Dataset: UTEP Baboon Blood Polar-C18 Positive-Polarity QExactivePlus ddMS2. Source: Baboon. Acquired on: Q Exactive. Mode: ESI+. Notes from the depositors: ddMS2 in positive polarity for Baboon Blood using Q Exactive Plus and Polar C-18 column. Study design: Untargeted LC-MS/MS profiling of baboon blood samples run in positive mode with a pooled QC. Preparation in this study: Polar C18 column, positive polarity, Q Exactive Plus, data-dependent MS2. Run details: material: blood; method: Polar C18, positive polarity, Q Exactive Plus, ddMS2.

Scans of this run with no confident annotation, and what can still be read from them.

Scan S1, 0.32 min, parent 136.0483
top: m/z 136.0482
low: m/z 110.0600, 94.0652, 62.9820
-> Best ion formula, uncertain: C4H7N3NaO+. This ion alone may not settle the call.

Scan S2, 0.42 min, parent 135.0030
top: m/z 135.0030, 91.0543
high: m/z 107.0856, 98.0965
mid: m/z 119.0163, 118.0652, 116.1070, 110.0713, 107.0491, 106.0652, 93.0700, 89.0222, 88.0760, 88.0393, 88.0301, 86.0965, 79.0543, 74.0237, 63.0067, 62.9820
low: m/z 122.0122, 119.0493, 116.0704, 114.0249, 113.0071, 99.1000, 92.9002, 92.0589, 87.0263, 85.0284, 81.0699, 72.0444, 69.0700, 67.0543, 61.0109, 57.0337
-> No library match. Formula: undetermined.

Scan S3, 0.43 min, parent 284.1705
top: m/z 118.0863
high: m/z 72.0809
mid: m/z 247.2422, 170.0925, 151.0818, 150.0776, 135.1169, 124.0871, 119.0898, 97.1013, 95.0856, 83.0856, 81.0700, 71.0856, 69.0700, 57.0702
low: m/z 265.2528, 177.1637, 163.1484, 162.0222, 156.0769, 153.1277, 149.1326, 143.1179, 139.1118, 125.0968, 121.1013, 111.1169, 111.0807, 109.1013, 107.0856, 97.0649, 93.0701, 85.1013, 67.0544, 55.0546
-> Best ion formula, uncertain: C11H26NO7+. This spectrum alone may not be enough to confirm it.
Fragment ions: 57.0702 = C4H9+ | 69.0700 = C5H9+ | 71.0856 = C5H11+ | 81.0700 = C6H9+ | 83.0856 = C6H11+ | 85.1013 = C6H13+ | 95.0856 = C7H11+ | 97.1013 = C7H13+ | 135.1169 = C10H15+

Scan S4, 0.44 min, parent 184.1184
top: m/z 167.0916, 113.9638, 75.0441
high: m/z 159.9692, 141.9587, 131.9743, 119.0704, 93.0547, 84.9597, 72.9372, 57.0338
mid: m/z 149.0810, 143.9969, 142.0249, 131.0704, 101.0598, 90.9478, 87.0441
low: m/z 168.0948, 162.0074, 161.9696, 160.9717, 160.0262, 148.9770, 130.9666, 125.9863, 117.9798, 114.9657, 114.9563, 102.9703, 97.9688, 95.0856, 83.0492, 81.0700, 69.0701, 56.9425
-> Best ion formula, uncertain: C6H18NO5+. This ion alone may not settle the call. Some main peaks are unassigned, so the spectrum may be mixed.

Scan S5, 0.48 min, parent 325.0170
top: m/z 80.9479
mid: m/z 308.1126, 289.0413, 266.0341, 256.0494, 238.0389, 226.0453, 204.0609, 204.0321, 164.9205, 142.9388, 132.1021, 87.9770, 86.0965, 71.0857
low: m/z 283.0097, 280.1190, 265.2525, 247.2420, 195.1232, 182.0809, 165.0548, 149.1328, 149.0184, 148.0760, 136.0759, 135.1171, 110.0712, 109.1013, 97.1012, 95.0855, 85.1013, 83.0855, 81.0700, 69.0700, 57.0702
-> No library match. Formula: undetermined. Mass differences fit HCl to 289.0413. Small ions: 86.0965 C5H12N+, 71.0857 C5H11+.

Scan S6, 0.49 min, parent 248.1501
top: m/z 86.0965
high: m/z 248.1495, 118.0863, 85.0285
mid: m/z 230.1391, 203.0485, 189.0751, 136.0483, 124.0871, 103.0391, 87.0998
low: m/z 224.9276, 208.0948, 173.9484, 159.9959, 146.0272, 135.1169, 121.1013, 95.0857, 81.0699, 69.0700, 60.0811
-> Tentatively the lipid CAR 4:0;O (C11H21NO5, [M+H]+). This scan alone may not settle the call.
Fragment ions: 60.0811 = C3H10N+ | 69.0700 = C5H9+ | 85.0285 = C4H5O2+ | 86.0965 = C5H12N+ | 103.0391 = C4H7O3+ | 118.0863 = C5H12NO2+ | 189.0751 = C8H13O5+ | 230.1391 = C11H20NO4+ | 248.1495 = precursor

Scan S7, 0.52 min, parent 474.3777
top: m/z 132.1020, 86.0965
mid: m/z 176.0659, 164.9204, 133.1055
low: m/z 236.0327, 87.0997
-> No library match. Formula candidates: C26H52NO6+ (67% of fragment height). Small ions: 132.1020 C6H14NO2+, 86.0965 C5H12N+. Often a marker: 86.0965 (leucine or isoleucine immonium); isomers are possible.

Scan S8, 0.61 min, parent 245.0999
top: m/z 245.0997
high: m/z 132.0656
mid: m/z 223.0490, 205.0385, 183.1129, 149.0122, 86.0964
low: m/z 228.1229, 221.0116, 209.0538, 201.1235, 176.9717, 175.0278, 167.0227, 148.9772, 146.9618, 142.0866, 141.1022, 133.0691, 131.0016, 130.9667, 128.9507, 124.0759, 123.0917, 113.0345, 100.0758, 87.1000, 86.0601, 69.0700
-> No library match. Formula: undetermined. Small ions: 124.0759 C7H10NO+, 100.0758 C5H10NO+, 86.0964 C5H12N+, 86.0601 C4H8NO+. Often a marker: 86.0964 (leucine or isoleucine immonium); isomers are possible.

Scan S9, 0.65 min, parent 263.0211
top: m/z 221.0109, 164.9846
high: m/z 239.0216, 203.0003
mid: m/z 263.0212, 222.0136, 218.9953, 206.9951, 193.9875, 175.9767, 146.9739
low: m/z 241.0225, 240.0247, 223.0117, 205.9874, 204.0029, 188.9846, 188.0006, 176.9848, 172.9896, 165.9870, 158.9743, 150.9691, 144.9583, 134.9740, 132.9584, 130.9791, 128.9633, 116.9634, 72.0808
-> Likely iron adduct ion: FeC8H15O6+.

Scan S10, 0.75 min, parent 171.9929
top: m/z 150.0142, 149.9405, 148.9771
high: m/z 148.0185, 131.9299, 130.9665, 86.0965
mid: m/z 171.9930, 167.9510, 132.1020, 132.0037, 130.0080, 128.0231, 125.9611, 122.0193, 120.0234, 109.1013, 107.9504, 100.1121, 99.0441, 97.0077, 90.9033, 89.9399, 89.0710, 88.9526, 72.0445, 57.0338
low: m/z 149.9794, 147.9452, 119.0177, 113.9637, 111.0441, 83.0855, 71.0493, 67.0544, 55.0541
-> Likely inorganic or metal-containing ion.

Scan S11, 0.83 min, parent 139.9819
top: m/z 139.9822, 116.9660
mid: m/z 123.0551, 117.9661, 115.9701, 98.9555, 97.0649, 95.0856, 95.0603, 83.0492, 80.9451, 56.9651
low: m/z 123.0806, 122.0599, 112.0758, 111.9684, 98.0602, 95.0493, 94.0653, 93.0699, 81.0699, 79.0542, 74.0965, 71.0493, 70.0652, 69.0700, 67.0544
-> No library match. Formula: undetermined.

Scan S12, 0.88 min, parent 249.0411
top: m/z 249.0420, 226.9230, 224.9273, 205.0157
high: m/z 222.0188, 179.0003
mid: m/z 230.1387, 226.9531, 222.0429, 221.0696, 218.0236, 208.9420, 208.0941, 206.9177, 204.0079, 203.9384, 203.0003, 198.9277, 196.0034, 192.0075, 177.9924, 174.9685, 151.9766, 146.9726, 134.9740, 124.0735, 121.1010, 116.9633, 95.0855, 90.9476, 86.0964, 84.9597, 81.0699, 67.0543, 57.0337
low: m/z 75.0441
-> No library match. Formula: undetermined. Small ions: 95.0855 C7H11+, 81.0699 C6H9+, 67.0543 C5H7+, 57.0337 C3H5O+.

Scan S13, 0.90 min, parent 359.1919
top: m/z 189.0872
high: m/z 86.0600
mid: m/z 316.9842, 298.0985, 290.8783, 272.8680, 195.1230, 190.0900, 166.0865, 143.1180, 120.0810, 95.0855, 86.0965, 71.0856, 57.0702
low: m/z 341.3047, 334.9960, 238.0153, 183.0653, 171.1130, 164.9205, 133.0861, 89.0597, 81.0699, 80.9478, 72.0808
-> Ion C15H27N4O6+, likely [M+H]+ of C15H26N4O6; structure open. Likely class: Carboxylic acids and derivatives. This scan alone may not settle the call.
Possible structures for C15H26N4O6 [M+H]+ (probability): CC(C)CC(NC(=O)CN)C(=O)N1CC(O)CC1C(=O)NCC(=O)O (in silico) 0.08 | CCC(C)C(NC(=O)CN)C(=O)N1CC(O)CC1C(=O)NCC(=O)O (in silico) 0.03 | not listed 0.89
Fragment ions: 57.0702 = C4H9+ | 71.0856 = C5H11+ | 86.0600 = C4H8NO+ | 86.0965 = C5H12N+ | 89.0597 = C4H9O2+ | 95.0855 = C7H11+ | 120.0810 = C8H10N+ | 143.1180 = C7H15N2O+ | 166.0865 = C9H12NO2+ | 189.0872 = C7H13N2O4+ | 195.1230 = C8H19O5+

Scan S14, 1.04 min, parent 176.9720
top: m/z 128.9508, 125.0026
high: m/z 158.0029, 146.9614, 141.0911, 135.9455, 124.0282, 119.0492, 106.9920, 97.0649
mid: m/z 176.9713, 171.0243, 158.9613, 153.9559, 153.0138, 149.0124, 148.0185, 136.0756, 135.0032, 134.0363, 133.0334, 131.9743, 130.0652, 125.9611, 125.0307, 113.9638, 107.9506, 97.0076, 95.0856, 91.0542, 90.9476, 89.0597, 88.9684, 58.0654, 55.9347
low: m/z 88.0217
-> Likely inorganic or metal-containing ion.

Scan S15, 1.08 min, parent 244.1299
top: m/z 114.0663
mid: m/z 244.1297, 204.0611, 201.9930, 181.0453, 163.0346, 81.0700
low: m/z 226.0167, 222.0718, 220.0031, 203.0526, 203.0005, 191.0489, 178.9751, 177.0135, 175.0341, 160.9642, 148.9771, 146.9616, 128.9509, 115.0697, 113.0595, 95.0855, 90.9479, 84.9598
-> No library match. Formula: undetermined. Small ions: 114.0663 C4H8N3O+, 81.0700 C6H9+.

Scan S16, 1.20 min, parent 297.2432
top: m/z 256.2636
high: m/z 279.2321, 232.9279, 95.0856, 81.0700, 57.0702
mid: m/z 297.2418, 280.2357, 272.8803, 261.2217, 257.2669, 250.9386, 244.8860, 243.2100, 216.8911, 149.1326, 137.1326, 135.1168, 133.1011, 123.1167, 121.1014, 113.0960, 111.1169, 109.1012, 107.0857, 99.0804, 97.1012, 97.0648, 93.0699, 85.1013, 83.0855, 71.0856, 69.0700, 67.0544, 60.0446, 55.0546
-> Composition C18H33O3+; not identified further.
Fragment ions: 55.0546 = C4H7+ | 57.0702 = C4H9+ | 67.0544 = C5H7+ | 69.0700 = C5H9+ | 71.0856 = C5H11+ | 81.0700 = C6H9+ | 83.0855 = C6H11+ | 85.1013 = C6H13+ | 93.0699 = C7H9+ | 95.0856 = C7H11+ | 97.0648 = C6H9O+ | 97.1012 = C7H13+ | 99.0804 = C6H11O+ | 107.0857 = C8H11+ | 109.1012 = C8H13+ | 111.1169 = C8H15+ | 113.0960 = C7H13O+ | 121.1014 = C9H13+ | 123.1167 = C9H15+ | 133.1011 = C10H13+ | 135.1168 = C10H15+ | 137.1326 = C10H17+ | 149.1326 = C11H17+ | 243.2100 = C18H27+ | 261.2217 = C18H29O+ | 279.2321 = C18H31O2+ | 297.2418 = precursor
